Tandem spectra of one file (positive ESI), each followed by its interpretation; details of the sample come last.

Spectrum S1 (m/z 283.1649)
55.055 [48] C4H7+
58.936 [37]
68.088 [50]
83.060 [113] C4H7N2+
104.017 [48]
110.071 [44]
161.962 [49]
183.113 [243] C9H15N2O2+
283.165 [999] C14H23N2O4+ precursor
Interpretation: Best ion formula, uncertain: C14H23N2O4+. This ion alone may not settle the call. Estimated probability 0.73. RT 47 s.

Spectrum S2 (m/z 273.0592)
65.946 [36]
68.050 [37]
70.065 [69] C4H8N+
84.081 [54]
101.060 [41]
159.027 [999] C5H4N4NaO+
174.102 [44]
273.059 [337] C10H10N4NaO4+ precursor
Interpretation: Ion C10H10N4NaO4+, likely [M+Na]+ of C10H10N4O4; structure open. Estimated probability 0.80. RT 32 s.
Chance of each structure for C10H10N4O4 [M+Na]+: 0.09 O=c1[nH]cnc2c1ncn2C1OC(CO)C2OC21 | 0.03 O=c1[nH]cnc2c1ncn2C1OC(CO)=CC1O | 0.88 none of these

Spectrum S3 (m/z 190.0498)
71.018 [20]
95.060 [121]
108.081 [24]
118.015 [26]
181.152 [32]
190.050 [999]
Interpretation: The ion is C10H8NO3+. A better scan would help confirm this. RT 64 s.

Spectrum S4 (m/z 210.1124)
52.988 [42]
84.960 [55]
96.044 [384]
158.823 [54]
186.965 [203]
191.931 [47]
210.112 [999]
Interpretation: Best ion formula, uncertain: C11H16NO3+. RT 83 s.

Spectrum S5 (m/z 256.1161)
70.066 [50] C4H8N+
84.081 [45] C5H10N+
138.055 [53] C7H8NO2+
140.068 [62] C5H11NNaO2+
156.065 [69] C7H10NO3+
190.859 [46]
197.129 [75]
198.113 [391] C10H16NO3+
220.200 [46]
256.115 [999] C10H19NNaO5+ precursor
Interpretation: Best ion formula, uncertain: C10H19NNaO5+. This ion alone may not settle the call. Estimated probability 0.57. RT 33 s.

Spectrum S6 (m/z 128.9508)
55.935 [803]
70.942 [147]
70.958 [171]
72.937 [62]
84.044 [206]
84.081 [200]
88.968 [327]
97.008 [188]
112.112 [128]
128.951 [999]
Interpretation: Likely inorganic or metal-containing ion. Estimated probability 0.80. RT 42 s.

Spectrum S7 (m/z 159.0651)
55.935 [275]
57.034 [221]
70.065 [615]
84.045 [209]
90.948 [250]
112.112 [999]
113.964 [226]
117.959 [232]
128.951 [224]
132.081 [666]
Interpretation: By mass alone: 84.045 C4H6NO+, 57.034 C3H5O+. RT 32 s.

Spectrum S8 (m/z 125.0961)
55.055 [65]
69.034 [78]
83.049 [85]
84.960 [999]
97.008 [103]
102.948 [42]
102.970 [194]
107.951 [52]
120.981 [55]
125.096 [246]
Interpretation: Best ion formula, uncertain: C8H13O+. Some main peaks are unassigned, so the spectrum may be mixed. RT 46 s.

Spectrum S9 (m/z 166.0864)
84.960 [617]
102.971 [82]
103.054 [44] C8H7+
120.081 [999] C8H10N+ phenylalanine immonium
121.085 [41]
131.974 [24]
138.091 [39]
142.967 [368]
148.112 [35]
166.087 [108] C9H12NO2+ precursor
Interpretation: [M+H]+ of C9H11NO2, probably Phenylalanine, NC(Cc1ccccc1)C(=O)O. Likely class: Carboxylic acids and derivatives. Estimated probability 0.85. RT 38 s.
Chance of each structure for C9H11NO2 [M+H]+: 0.85 Phenylalanine, NC(Cc1ccccc1)C(=O)O | 0.15 none of these

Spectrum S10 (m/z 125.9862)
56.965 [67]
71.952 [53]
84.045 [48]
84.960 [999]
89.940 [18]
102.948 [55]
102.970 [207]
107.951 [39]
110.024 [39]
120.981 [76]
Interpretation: Likely calcium adduct ion: CaC3H4NO2+. Estimated probability 0.65. RT 35 s.

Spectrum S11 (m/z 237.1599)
55.055 [77] C4H7+
59.935 [65]
101.060 [333] C5H9O2+
105.070 [295] C8H9+
120.850 [71]
137.107 [348] C8H13N2+
155.074 [66]
182.924 [74]
237.160 [999] C13H21N2O2+ precursor
Interpretation: Best ion formula, uncertain: C13H21N2O2+. Estimated probability 0.63. RT 53 s.

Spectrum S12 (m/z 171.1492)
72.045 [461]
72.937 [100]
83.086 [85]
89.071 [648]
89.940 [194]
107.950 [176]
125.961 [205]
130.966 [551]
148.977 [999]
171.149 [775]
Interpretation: Best ion formula, uncertain: C9H19N2O+. RT 65 s.

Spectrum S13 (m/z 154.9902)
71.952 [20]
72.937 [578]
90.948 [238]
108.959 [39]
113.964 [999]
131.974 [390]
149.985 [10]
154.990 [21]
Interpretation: Likely inorganic or metal-containing ion. Estimated probability 0.80. RT 66 s.

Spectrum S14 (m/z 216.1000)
96.045 [266] C5H6NO+
121.065 [999] C8H9O+
122.069 [45]
126.095 [29]
138.092 [116]
140.110 [30]
157.027 [180]
179.232 [33]
198.113 [159]
216.102 [195] C13H14NO2+ precursor
Interpretation: Ion C13H14NO2+, likely [M+H]+ of C13H13NO2; structure open. Estimated probability 0.86. RT 40 s.

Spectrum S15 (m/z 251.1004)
77.905 [44]
84.081 [85] C5H10N+
101.060 [47] C5H9O2+
114.152 [41]
116.932 [48]
152.070 [63] C8H10NO2+
154.047 [294] C5H9NNaO3+
175.181 [47]
190.093 [53]
251.100 [999] C10H16N2NaO4+ precursor
Interpretation: Best ion formula, uncertain: C10H16N2NaO4+. This ion alone may not settle the call. Estimated probability 0.87. RT 33 s.

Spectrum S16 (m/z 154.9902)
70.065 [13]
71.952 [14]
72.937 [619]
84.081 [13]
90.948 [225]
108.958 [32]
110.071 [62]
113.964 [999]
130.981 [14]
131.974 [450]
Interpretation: Likely inorganic or metal-containing ion. Estimated probability 0.80. RT 34 s.

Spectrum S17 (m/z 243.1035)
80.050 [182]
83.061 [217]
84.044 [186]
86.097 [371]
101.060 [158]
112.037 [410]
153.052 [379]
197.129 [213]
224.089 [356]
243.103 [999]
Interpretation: By mass alone: 101.060 C5H9O2+. RT 33 s.

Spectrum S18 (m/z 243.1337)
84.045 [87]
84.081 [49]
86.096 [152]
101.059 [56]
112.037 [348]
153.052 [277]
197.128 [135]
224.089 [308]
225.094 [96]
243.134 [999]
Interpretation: The ion is C11H19N2O4+. RT 32 s.

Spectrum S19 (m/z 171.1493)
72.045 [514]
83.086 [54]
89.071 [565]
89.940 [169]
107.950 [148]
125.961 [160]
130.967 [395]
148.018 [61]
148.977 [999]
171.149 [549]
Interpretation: Best ion formula, uncertain: C9H19N2O+. Some main peaks are unassigned, so the spectrum may be mixed. RT 44 s.

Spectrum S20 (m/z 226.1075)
55.055 [181] C4H7+
59.050 [31] C3H7O+
83.049 [108] C5H7O+
98.043 [16]
101.060 [330] C5H9O2+
126.055 [699] C6H8NO2+
157.060 [24]
198.850 [19]
208.107 [26]
226.107 [999] C11H16NO4+ precursor
Interpretation: Best ion formula, uncertain: C11H16NO4+. Estimated probability 0.63. RT 62 s.
Chance of each structure for C11H15NO4 [M+H]+: 0.35 5-(3-hydroxy-2-methyl-4-oxo-1-pyridinyl)pentanoic acid, Cc1c(O)c(=O)ccn1CCCCC(=O)O | 0.65 none of these

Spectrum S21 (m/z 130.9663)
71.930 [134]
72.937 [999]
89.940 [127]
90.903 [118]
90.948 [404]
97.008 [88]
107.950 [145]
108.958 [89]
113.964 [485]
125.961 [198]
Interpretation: Likely inorganic or metal-containing ion. Estimated probability 0.80. RT 75 s.

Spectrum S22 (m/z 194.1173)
58.066 [229] C3H8N+
107.049 [23]
115.938 [20]
122.114 [18]
135.044 [666] C8H7O2+
135.091 [195]
136.048 [19]
170.914 [33]
188.924 [118]
194.117 [999] C11H16NO2+ precursor
Interpretation: [M]+ of C11H16NO2; best candidate, uncertain: (4-carboxyphenyl)methyl-trimethylazanium, C[N+](C)(C)Cc1ccc(C(=O)O)cc1. Estimated probability 0.55. RT 33 s.
Chance of each structure for C11H16NO2 [M]+: 0.55 (4-carboxyphenyl)methyl-trimethylazanium, C[N+](C)(C)Cc1ccc(C(=O)O)cc1 | 0.06 (3-carboxyphenyl)methyl-trimethylazanium, C[N+](C)(C)Cc1cccc(C(=O)O)c1 | 0.39 none of these

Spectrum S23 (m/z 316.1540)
101.060 [67] C5H9O2+
216.102 [264] C13H14NO2+
216.123 [298] C10H18NO4+
304.084 [78]
316.154 [999] C18H22NO4+ precursor
Interpretation: Ion C18H22NO4+, likely [M+H]+ of C18H21NO4; structure open. Estimated probability 0.79. RT 85 s.

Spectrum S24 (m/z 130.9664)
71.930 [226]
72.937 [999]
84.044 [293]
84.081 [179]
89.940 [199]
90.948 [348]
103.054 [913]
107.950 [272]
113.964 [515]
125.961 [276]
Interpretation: Likely iron adduct ion: FeC2H5NO2+. Estimated probability 0.97. RT 33 s.

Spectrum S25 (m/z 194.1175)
50.966 [10]
58.066 [185] C3H8N+
60.940 [10]
71.952 [13]
107.049 [16]
135.044 [585] C8H7O2+
136.047 [26]
194.117 [999] C11H16NO2+ precursor
Interpretation: [M]+ of C11H16NO2; best candidate, uncertain: (4-carboxyphenyl)methyl-trimethylazanium, C[N+](C)(C)Cc1ccc(C(=O)O)cc1. Estimated probability 0.58. RT 84 s.
Chance of each structure for C11H16NO2 [M]+: 0.58 (4-carboxyphenyl)methyl-trimethylazanium, C[N+](C)(C)Cc1ccc(C(=O)O)cc1 | 0.06 (3-carboxyphenyl)methyl-trimethylazanium, C[N+](C)(C)Cc1cccc(C(=O)O)c1 | 0.36 none of these

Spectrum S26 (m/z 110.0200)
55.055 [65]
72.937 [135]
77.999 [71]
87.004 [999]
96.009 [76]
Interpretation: Likely magnesium adduct ion: MgC2H4N3O+. A better scan would help confirm this. Estimated probability 0.90. RT 76 s.

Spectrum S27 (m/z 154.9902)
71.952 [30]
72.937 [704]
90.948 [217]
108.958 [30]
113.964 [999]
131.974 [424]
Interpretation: Likely inorganic or metal-containing ion. Estimated probability 0.80. RT 87 s.

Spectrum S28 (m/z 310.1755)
70.065 [995] C4H8N+
84.081 [97] C5H10N+
98.060 [138] C5H8NO+
116.070 [295] C5H10NO2+
126.055 [354] C6H8NO2+
136.076 [338] C8H10NO+
165.055 [424] C9H9O3+
182.081 [328] C9H12NO3+
213.123 [999] C10H17N2O3+
310.175 [551] C15H24N3O4+ precursor
Interpretation: Likely Pro-Pro-Pro, O=C(O)C1CCCN1C(=O)C1CCCN1C(=O)C1CCCN1 or a close isomer (C15H23N3O4, [M+H]+). Estimated probability 0.74. RT 31 s.
Chance of each structure for C15H23N3O4 [M+H]+: 0.74 Pro-Pro-Pro, O=C(O)C1CCCN1C(=O)C1CCCN1C(=O)C1CCCN1 | 0.26 none of these

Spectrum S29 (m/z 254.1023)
55.055 [118] C4H7+
83.931 [60]
101.060 [260] C5H9O2+
105.070 [281] C8H9+
107.005 [59]
112.039 [66] C5H6NO2+
140.034 [900] C6H6NO3+
154.050 [999] C7H8NO3+
236.128 [299]
254.103 [113] C12H16NO5+ precursor
Interpretation: Ion C12H16NO5+, likely [M+H]+ of C12H15NO5; structure open. Estimated probability 0.81. RT 55 s.

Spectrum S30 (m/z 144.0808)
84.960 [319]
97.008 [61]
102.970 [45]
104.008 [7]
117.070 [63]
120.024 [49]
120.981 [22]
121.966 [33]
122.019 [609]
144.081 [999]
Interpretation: Best ion formula, uncertain: C10H10N+. The call may need more than this one scan. RT 69 s.

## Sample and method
Organism: Rattus norvegicus
MS platform: Q Exactive
Run details: setting: site MI; material: cecum; extract: 50% MeOH; method: C18 reverse phase, positive mode, Q Exactive
Data set: CMI - SEED - Cecum Metabolomics
MassIVE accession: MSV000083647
